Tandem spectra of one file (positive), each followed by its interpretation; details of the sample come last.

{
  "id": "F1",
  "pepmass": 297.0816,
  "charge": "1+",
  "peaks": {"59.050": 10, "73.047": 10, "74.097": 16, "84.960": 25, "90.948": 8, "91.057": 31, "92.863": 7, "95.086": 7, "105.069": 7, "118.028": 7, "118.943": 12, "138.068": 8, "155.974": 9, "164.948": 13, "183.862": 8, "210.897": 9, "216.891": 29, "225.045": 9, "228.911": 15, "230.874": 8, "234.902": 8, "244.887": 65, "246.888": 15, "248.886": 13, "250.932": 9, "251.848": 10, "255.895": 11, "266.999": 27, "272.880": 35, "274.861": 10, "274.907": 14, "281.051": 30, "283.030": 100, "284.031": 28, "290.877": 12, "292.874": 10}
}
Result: Reads as metal adduct ion. A better scan would help confirm this. Eluted at 2 s.

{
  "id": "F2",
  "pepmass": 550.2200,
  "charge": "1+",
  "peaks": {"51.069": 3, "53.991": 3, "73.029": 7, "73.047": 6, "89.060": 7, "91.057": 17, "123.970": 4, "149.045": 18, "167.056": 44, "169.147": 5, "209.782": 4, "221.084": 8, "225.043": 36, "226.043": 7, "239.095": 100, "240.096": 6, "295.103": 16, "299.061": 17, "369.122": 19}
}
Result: Reads as siloxane background ion. Eluted at 4 s.

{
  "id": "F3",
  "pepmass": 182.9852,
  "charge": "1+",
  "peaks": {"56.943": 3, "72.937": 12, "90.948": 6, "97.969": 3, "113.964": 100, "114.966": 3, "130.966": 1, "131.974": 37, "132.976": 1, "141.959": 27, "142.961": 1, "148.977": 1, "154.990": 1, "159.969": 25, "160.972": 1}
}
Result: Reads as inorganic or metal-containing ion. Eluted at 4 s.

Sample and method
Instrument: Q Exactive
Preparation in this study: Fecal pellets (50 mg) extracted with 50% MeOH, bead homogenized, lyophilized, resuspended in 50% MeOH; Vanquish UHPLC Kinetex C18, Q Exactive, positive mode, MS/MS.
Material: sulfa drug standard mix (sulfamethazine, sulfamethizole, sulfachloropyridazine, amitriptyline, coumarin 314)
Run type: standard
Dataset: ONR RatStudy
Accession: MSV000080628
